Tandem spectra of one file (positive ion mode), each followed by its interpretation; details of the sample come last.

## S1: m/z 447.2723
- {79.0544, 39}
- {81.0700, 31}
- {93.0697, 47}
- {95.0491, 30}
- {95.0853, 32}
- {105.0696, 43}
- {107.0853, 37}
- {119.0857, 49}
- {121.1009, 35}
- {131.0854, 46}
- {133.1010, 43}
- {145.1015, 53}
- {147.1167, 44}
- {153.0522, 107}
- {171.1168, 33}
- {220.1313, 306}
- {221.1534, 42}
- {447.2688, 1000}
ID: Small ions: 171.1168 C13H15+, 147.1167 C11H15+, 145.1015 C11H13+, 133.1010 C10H13+, 131.0854 C10H11+, 121.1009 C9H13+, 119.0857 C9H11+, 107.0853 C8H11+, 105.0696 C8H9+, 95.0853 C7H11+, 95.0491 C6H7O+, 93.0697 C7H9+, 81.0700 C6H9+, 79.0544 C6H7+. Formula candidates: C24H40NaO6+ (96% of fragment height). Observed at 10.4 min.

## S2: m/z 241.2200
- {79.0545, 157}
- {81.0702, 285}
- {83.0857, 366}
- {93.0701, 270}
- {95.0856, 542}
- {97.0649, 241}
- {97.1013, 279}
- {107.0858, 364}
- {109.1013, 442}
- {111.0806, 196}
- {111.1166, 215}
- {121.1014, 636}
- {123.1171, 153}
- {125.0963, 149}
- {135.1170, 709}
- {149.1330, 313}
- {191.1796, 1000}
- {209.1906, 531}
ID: Unknown. Observed at 10.6 min.

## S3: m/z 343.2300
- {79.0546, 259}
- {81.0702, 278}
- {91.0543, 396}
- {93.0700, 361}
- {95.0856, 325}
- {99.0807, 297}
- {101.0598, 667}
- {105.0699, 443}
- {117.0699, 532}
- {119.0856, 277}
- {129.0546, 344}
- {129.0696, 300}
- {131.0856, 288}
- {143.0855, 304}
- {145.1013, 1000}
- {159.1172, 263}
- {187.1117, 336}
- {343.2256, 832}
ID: Small ions: 143.0855 C11H11+, 131.0856 C10H11+, 129.0696 C10H9+, 129.0546 C6H9O3+, 119.0856 C9H11+, 117.0699 C9H9+, 105.0699 C8H9+, 101.0598 C5H9O2+, 99.0807 C6H11O+, 95.0856 C7H11+, 93.0700 C7H9+, 91.0543 C7H7+, 81.0702 C6H9+, 79.0546 C6H7+. Possible markers: 91.0543 (benzyl or tropylium). Formula candidates: C19H35O3S+ (96% of fragment height). Observed at 10.9 min.

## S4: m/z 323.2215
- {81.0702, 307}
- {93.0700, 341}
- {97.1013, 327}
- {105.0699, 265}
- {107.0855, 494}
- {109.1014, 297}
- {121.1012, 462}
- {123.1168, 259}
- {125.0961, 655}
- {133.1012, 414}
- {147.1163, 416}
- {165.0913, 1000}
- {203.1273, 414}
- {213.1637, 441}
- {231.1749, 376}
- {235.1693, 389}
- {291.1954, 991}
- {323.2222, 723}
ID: C19H31O4+; most likely C19H30O4 as [M+H]+. No structure assigned. (p = 0.81). Observed at 10.9 min.
Peak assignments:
- 323.2222 = C19H31O4+ precursor
- 291.1954 = C18H27O3+ (CH4O lost)
- 235.1693 = C15H23O2+ (C4H8O2 lost)
- 231.1749 = C16H23O+ (C3H8O3 lost)
- 213.1637 = C16H21+
- 203.1273 = C10H19O4+
- 165.0913 = C10H13O2+
- 147.1163 = C11H15+
- 133.1012 = C10H13+
- 125.0961 = C8H13O+
- 123.1168 = C9H15+
- 121.1012 = C9H13+
- 109.1014 = C8H13+
- 107.0855 = C8H11+
- 105.0699 = C8H9+
- 97.1013 = C7H13+
- 93.0700 = C7H9+
- 81.0702 = C6H9+

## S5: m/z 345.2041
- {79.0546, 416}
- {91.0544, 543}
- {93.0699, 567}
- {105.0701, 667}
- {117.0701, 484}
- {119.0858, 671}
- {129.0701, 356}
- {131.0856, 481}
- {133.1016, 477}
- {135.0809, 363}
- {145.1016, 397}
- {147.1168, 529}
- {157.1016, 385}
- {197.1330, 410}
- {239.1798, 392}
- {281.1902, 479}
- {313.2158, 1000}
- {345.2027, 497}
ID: Ion formula probably C19H30NaO4+. (p = 0.60). Observed at 11.0 min.
Peak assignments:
- 345.2027 = C19H30NaO4+ precursor
- 239.1798 = C18H23+
- 157.1016 = C12H13+
- 147.1168 = C11H15+
- 145.1016 = C11H13+
- 135.0809 = C9H11O+
- 133.1016 = C10H13+
- 131.0856 = C10H11+
- 129.0701 = C10H9+
- 119.0858 = C9H11+
- 117.0701 = C9H9+
- 105.0701 = C8H9+
- 93.0699 = C7H9+
- 91.0544 = C7H7+
- 79.0546 = C6H7+

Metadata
Organism or sample type: Pseudo-nitzschia hasleana
Mass spectrometer: Q-Exactive
Extract: filtered (DOM)
Material: culture dissolved organic matter
Study: Pseudonitzschia Metabolomes
Repository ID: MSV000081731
